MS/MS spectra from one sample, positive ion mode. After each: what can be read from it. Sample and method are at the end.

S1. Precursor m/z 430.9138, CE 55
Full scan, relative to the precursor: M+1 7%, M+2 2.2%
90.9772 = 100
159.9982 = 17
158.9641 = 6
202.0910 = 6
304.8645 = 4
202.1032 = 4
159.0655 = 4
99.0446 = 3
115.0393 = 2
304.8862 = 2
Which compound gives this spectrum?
Reads as salt cluster ion (C6H6O12Na7+). A better scan would help confirm this. Estimated probability 0.89. Eluted at 1.0 min.

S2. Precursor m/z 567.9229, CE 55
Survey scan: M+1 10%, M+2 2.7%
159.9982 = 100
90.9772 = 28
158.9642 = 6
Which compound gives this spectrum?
Reads as inorganic or metal-containing ion. Estimated probability 0.80. Eluted at 1.0 min.

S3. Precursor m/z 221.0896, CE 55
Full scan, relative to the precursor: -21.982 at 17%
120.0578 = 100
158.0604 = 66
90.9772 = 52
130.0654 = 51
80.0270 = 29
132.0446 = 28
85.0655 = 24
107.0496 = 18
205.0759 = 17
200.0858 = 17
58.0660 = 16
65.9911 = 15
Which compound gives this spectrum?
Small ions: 107.0496 C7H7O+, 85.0655 C5H9O+. Eluted at 1.0 min.

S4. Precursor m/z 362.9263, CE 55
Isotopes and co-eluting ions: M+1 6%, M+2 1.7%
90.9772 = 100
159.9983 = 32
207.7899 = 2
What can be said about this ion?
Reads as salt cluster ion (C5H5O10Na6+). A better scan would help confirm this. Estimated probability 0.92. Eluted at 1.0 min.

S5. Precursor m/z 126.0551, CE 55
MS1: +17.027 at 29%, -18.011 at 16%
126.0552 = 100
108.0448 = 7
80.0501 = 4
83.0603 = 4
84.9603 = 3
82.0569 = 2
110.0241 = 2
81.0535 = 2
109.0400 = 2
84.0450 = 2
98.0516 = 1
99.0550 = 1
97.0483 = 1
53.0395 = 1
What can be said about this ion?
Likely formula C6H7NO2 ([M+H]+, ion C6H8NO2+). Eluted at 1.0 min.

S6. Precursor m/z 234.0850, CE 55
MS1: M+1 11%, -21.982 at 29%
110.0717 = 100 (C5H8N3+)
70.0659 = 30 (C4H8N+)
82.0532 = 17
120.0812 = 14 (C8H10N+)
162.1028 = 14
217.1084 = 5
207.1243 = 5
108.0563 = 4 (C5H6N3+)
83.0610 = 4
149.0711 = 4
93.0452 = 4
166.0612 = 4
86.0970 = 3
81.0452 = 3
Best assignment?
Likely formula C9H13N3O3 ([M+Na]+, ion C9H13N3NaO3+). This ion alone may not settle the call. Estimated probability 0.79. Eluted at 1.0 min.

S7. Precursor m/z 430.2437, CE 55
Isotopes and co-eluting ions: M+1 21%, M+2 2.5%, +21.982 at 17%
159.0654 = 100 (C7H11O4+)
99.0446 = 93 (C5H7O2+)
115.0394 = 67 (C5H7O3+)
81.0706 = 50 (C6H9+)
84.0814 = 45 (C5H10N+)
216.1233 = 42 (C10H18NO4+)
102.0919 = 37 (C5H12NO+)
123.1171 = 31 (C9H15+)
87.0447 = 14 (C4H7O2+)
55.0187 = 10 (C3H3O+)
95.0861 = 9 (C7H11+)
159.9982 = 8
90.9773 = 7
67.0551 = 6 (C5H7+)
Annotation?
Tentatively COC(=O)CCC(=O)OCCN1C(C)(C)CC(OC(=O)CCC(=O)OC)CC1(C)C or a related isomer (C21H35NO8, [M+H]+). Estimated probability 0.52. Eluted at 1.0 min.
Possible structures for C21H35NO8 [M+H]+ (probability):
0.44 COC(=O)CCC(=O)OCCN1C(C)(C)CC(OC(=O)CCC(=O)OC)CC1(C)C
0.56 other

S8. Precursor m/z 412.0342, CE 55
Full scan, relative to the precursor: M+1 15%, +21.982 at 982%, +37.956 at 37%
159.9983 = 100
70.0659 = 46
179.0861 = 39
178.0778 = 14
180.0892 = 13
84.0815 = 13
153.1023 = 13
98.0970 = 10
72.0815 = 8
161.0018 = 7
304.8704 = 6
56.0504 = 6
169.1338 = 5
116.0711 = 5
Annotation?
Small ions: 98.0970 C6H12N+, 84.0815 C5H10N+, 72.0815 C4H10N+, 70.0659 C4H8N+. Possible markers: 70.0659 (proline immonium). Eluted at 1.0 min.

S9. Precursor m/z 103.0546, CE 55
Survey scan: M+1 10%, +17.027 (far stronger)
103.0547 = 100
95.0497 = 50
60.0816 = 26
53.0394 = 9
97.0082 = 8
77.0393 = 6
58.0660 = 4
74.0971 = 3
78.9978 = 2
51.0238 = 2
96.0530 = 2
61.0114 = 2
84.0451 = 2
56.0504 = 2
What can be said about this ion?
The ion is C8H7+. May be an in-source fragment. Eluted at 1.1 min.

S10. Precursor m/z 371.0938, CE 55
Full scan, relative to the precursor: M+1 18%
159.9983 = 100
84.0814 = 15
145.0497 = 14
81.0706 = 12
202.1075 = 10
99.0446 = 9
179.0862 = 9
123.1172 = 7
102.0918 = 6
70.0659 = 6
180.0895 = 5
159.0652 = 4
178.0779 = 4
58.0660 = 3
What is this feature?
Small ions: 123.1172 C9H15+, 102.0918 C5H12NO+, 99.0446 C5H7O2+, 84.0814 C5H10N+, 81.0706 C6H9+, 70.0659 C4H8N+. Possible markers: 84.0814 (lysine or pipecolate immonium). Eluted at 1.1 min.

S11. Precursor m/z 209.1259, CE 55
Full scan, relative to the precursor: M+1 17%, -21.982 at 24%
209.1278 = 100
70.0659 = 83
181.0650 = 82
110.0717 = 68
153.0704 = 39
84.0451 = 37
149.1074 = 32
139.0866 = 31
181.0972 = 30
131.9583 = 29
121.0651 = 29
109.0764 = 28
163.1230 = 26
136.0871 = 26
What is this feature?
Small ions: 136.0871 C7H10N3+, 84.0451 C4H6NO+, 70.0659 C4H8N+. Possible markers: 84.0451 (glutamate or glutamine fragment), 70.0659 (proline immonium). Eluted at 1.1 min.

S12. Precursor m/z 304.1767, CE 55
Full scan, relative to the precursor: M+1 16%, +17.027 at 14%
217.1338 = 100 (C13H17N2O+ (loss of C2H5N3O))
245.1287 = 89 (C14H17N2O2+ (loss of CH5N3))
98.0606 = 88 (C5H8NO+)
200.1071 = 56 (C13H14NO+)
120.0811 = 49 (C8H10N+)
91.0548 = 41 (C7H7+)
145.0497 = 29
81.0706 = 26 (C6H9+)
172.1123 = 25 (C12H14N+)
70.0659 = 23 (C4H8N+)
84.0814 = 23 (C5H10N+)
130.0654 = 20 (C9H8N+)
175.0867 = 20 (C10H11N2O+)
99.0446 = 18 (C5H7O2+)
Best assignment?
Tentatively N=C(N)NCCCC1NC(=O)C(Cc2ccccc2)NC1=O or a related isomer (C15H21N5O2, [M+H]+). Estimated probability 0.59. Eluted at 1.1 min.
Possible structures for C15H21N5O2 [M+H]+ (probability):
0.59 N=C(N)NCCCC1NC(=O)C(Cc2ccccc2)NC1=O
0.41 other

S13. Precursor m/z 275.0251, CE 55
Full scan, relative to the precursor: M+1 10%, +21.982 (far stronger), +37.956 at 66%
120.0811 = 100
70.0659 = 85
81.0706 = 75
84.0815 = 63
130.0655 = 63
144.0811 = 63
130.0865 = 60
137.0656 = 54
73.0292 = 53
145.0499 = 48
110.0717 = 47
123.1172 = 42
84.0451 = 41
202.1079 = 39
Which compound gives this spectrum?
Small ions: 73.0292 C3H5O2+, 70.0659 C4H8N+. Possible markers: 70.0659 (proline immonium). Tentative formulas, best first: C10H12ClN2O3S+, score 0.13. Eluted at 1.1 min.

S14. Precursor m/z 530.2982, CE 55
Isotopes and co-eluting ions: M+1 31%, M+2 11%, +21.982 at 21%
70.0659 = 100 (C4H8N+)
159.9983 = 34
127.0869 = 29 (C6H11N2O+)
120.0811 = 12 (C8H10N+)
155.0817 = 8 (C7H11N2O2+)
161.0017 = 6
229.1549 = 5 (C11H21N2O3+)
86.0971 = 2
Identity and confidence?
Tentatively CCC(C)C(NC(=O)C1CCCN1C(=O)C(Cc1ccccc1)NC(=O)C1CCCN1C(=O)CN)C(=O)O or a related isomer (C27H39N5O6, [M+H]+). Likely class: Polypeptides. Estimated probability 0.52. Eluted at 1.1 min.
Possible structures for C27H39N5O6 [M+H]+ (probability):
0.26 CC(C)CC(NC(=O)C1CCCN1C(=O)C(Cc1ccccc1)NC(=O)C1CCCN1C(=O)CN)C(=O)O
0.21 CCC(C)C(NC(=O)C1CCCN1C(=O)C(Cc1ccccc1)NC(=O)C1CCCN1C(=O)CN)C(=O)O
0.53 other

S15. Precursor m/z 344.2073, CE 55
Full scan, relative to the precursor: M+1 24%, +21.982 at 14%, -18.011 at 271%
130.0865 = 100 (C6H12NO2+)
73.0292 = 74 (C3H5O2+)
81.0706 = 43 (C6H9+)
159.9984 = 41
84.0814 = 40 (C5H10N+)
123.1171 = 30 (C9H15+)
70.0659 = 24 (C4H8N+)
176.0136 = 18
145.0497 = 15 (C6H9O4+)
115.0394 = 14 (C5H7O3+)
86.0971 = 12 (C5H12N+)
58.0660 = 11 (C3H8N+)
130.0655 = 11 (C9H8N+)
102.0918 = 11 (C5H12NO+)
Best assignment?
The ion is C17H30NO6+. A better scan would help confirm this. Estimated probability 0.95. Eluted at 1.1 min.

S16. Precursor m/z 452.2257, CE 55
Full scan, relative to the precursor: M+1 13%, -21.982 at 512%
84.0814 = 100 (C5H10N+)
123.1171 = 28 (C9H15+)
159.9983 = 27
81.0706 = 19 (C6H9+)
110.0968 = 8 (C7H12N+)
166.1593 = 8 (C11H20N+)
179.0862 = 8 (C14H11+)
115.0394 = 7 (C5H7O3+)
70.0660 = 6 (C4H8N+)
178.0779 = 5
99.0446 = 4
298.2012 = 3
67.0549 = 3
145.0498 = 3
Which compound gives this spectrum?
[M+Na]+ of C21H35NO8; best candidate, uncertain: COC(=O)CCC(=O)OCCN1C(C)(C)CC(OC(=O)CCC(=O)OC)CC1(C)C. This ion alone may not settle the call. Estimated probability 0.70. Eluted at 1.1 min.

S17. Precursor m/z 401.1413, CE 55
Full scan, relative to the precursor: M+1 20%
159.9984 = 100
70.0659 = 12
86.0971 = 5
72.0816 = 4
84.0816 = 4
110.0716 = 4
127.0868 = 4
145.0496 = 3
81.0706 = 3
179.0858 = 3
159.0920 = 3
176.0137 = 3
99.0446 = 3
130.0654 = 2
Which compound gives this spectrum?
Unknown. Eluted at 1.1 min.

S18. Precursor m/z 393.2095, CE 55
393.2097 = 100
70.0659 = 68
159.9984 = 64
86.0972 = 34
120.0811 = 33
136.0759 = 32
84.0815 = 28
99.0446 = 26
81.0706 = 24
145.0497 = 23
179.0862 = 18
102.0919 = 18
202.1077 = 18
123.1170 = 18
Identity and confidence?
Small ions: 136.0759 C8H10NO+, 123.1170 C9H15+, 120.0811 C8H10N+, 102.0919 C5H12NO+, 99.0446 C5H7O2+, 86.0972 C5H12N+, 84.0815 C5H10N+, 81.0706 C6H9+, 70.0659 C4H8N+. Possible markers: 136.0759 (tyrosine immonium), 120.0811 (phenylalanine immonium), 86.0972 (leucine or isoleucine immonium). Eluted at 1.1 min.

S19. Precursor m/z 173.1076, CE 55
105.0704 = 100 (C8H9+ (loss of C3H4N2))
114.0918 = 35
72.0815 = 28
173.1076 = 25 (C11H13N2+ precursor)
86.0971 = 13
99.1002 = 9
73.0849 = 9
72.0452 = 8
144.0811 = 7 (C10H10N+ (loss of CH3N))
128.1074 = 7
74.0608 = 7
56.9657 = 6
91.0548 = 6 (C7H7+ (loss of C4H6N2))
70.0659 = 6 (C4H8N+)
What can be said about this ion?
Ion formula probably C11H13N2+. Estimated probability 0.80. The spectrum may be mixed. Eluted at 1.1 min.

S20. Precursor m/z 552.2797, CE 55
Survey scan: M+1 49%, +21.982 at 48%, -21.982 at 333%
70.0659 = 100 (C4H8N+)
159.9983 = 82
342.1426 = 48 (C13H20N5O6+)
195.0743 = 37 (C7H12N2NaO3+)
296.1375 = 29
179.0858 = 25 (C14H11+)
439.1943 = 21
229.1551 = 15 (C11H21N2O3+)
178.0779 = 13 (C14H10+•)
86.0971 = 12 (C5H12N+)
110.0716 = 10 (C5H8N3+)
127.0868 = 8 (C6H11N2O+)
149.0689 = 8 (C6H10N2NaO+)
188.0687 = 7 (C9H11NNaO2+)
Which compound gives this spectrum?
Tentatively CCC(C)C(NC(=O)C1CCCN1C(=O)C(Cc1ccccc1)NC(=O)C1CCCN1C(=O)CN)C(=O)O or a related isomer (C27H39N5O6, [M+Na]+). Likely class: Polypeptides. This ion alone may not settle the call. Estimated probability 0.51. Eluted at 1.1 min.

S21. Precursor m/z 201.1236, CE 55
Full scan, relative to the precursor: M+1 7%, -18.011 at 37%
86.0971 = 100 (C5H12N+)
60.0452 = 54 (C2H6NO+)
72.0815 = 19 (C4H10N+)
70.0659 = 18 (C4H8N+)
128.1072 = 18 (C7H14NO+ (loss of C2H3NO2))
99.0447 = 17 (C5H7O2+)
84.0815 = 15 (C5H10N+)
156.1386 = 15
145.0496 = 14
102.0918 = 14 (C5H12NO+ (loss of C4H5NO2))
159.9983 = 13
85.0403 = 13 (C3H5N2O+)
72.0452 = 13 (C3H6NO+)
114.0918 = 11 (C6H12NO+ (loss of C3H5NO2))
Annotation?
Likely formula C9H16N2O3 ([M+H]+, ion C9H17N2O3+). Estimated probability 0.82. Eluted at 1.1 min.

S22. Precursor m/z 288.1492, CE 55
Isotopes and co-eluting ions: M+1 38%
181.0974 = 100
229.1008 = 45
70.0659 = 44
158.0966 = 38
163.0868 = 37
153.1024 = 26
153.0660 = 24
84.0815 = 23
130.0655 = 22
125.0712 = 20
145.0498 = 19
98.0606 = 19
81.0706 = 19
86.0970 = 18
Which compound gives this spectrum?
Small ions: 158.0966 C11H12N+, 153.1024 C8H13N2O+, 153.0660 C7H9N2O2+, 130.0655 C9H8N+, 125.0712 C6H9N2O+, 98.0606 C5H8NO+, 86.0970 C5H12N+, 84.0815 C5H10N+, 81.0706 C6H9+, 70.0659 C4H8N+. Possible markers: 130.0655 (indole methylene), 86.0970 (leucine or isoleucine immonium), 84.0815 (lysine or pipecolate immonium). Eluted at 1.1 min.

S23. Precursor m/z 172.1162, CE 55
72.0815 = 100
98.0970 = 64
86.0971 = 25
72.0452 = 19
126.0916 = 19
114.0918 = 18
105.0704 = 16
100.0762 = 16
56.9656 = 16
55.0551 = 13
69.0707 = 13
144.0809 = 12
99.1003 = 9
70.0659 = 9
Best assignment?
Small ions: 98.0970 C6H12N+, 86.0971 C5H12N+, 72.0815 C4H10N+, 70.0659 C4H8N+, 69.0707 C5H9+. Possible markers: 86.0971 (leucine or isoleucine immonium). The spectrum may be mixed. Eluted at 1.1 min.

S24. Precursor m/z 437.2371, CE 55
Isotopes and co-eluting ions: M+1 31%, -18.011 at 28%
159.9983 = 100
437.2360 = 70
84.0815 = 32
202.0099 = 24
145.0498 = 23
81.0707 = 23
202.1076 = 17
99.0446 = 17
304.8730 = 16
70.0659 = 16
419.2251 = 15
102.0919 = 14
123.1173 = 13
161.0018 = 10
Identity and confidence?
Small ions: 123.1173 C9H15+, 102.0919 C5H12NO+, 99.0446 C5H7O2+, 84.0815 C5H10N+, 81.0707 C6H9+. Possible markers: 84.0815 (lysine or pipecolate immonium). Tentative formulas, best first: C19H34N4NaO6+, score 0.20. Eluted at 1.1 min.

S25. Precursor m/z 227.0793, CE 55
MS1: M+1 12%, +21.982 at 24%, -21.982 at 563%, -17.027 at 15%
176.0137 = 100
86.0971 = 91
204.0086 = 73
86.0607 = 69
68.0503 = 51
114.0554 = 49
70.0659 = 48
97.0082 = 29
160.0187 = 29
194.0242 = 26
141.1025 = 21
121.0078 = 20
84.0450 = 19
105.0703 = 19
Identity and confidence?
The ion is C11H12N2NaO2+. This ion alone may not settle the call. Eluted at 1.1 min.

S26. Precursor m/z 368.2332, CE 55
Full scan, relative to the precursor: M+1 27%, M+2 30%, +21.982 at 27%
179.0857 = 100 (C14H11+)
178.0779 = 30 (C14H10+•)
84.0814 = 13 (C5H10N+)
72.0815 = 12 (C4H10N+)
145.0496 = 5
180.0889 = 5
229.0400 = 5
81.0705 = 5 (C6H9+)
99.0446 = 4
159.9984 = 4
70.0659 = 3
202.1073 = 3
112.1125 = 3
58.0660 = 3
What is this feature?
Ion formula probably C22H30N3O2+. Likely class: Fluorenes. Estimated probability 0.68. Eluted at 1.2 min.
Possible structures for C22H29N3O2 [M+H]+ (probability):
0.10 NCCCCN(CCCN)C(=O)OCC1c2ccccc2-c2ccccc21
0.09 NCCCNCCCCNC(=O)OCC1c2ccccc2-c2ccccc21 (in silico)
0.04 NCCCCNCCCNC(=O)OCC1c2ccccc2-c2ccccc21 (in silico)
0.77 other

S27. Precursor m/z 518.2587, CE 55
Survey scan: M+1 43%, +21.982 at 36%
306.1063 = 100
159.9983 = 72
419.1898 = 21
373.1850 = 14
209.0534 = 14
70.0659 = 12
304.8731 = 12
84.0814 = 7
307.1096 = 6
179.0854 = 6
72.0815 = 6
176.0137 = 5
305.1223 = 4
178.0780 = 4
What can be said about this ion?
Small ions: 84.0814 C5H10N+, 72.0815 C4H10N+. Eluted at 1.2 min.

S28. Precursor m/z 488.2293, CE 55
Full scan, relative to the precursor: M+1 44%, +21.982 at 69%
179.0858 = 100 (C14H11+)
178.0779 = 47 (C14H10+•)
110.0717 = 38 (C5H8N3+)
84.0814 = 14 (C5H10N+)
159.9983 = 13
70.0659 = 13 (C4H8N+)
180.0890 = 7
249.1349 = 5 (C12H17N4O2+)
130.0654 = 4 (C9H8N+)
86.0971 = 4 (C5H12N+)
120.0811 = 4
219.1246 = 4
176.1187 = 4
130.0866 = 3
Best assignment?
Ion formula probably C27H30N5O4+. The call may need more than this one scan. Estimated probability 0.72. Eluted at 1.2 min.
Possible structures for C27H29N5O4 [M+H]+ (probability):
0.44 NC(Cc1c[nH]c2ccccc12)C(=O)NC(Cc1c[nH]c2ccccc12)C(=O)N1CCCC1C(=O)O
0.56 other

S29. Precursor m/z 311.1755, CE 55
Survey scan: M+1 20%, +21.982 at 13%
179.0858 = 100 (C14H11+)
178.0779 = 32 (C14H10+•)
72.0815 = 12 (C4H10N+)
180.0891 = 8
159.9981 = 2
Annotation?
Tentatively NCCCCNC(=O)OCC1c2ccccc2-c2ccccc21 or a related isomer (C19H22N2O2, [M+H]+). Estimated probability 0.52. Eluted at 1.2 min.
Possible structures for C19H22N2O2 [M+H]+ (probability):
0.46 NCCCCNC(=O)OCC1c2ccccc2-c2ccccc21
0.54 other

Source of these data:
Species: Bacteroides thetaiotaomicron
Mass spectrometer: Thermo Q-Exactive HF
Study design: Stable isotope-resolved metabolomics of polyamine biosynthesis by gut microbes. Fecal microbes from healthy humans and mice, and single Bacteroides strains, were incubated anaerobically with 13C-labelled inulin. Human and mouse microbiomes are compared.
This injection: material: microbial cells; strain: ATCC 29148; treatment: 13C-labelled inulin tracer; time: 24 h; method: Fmoc-derivatization-LC-HRMS
Dataset: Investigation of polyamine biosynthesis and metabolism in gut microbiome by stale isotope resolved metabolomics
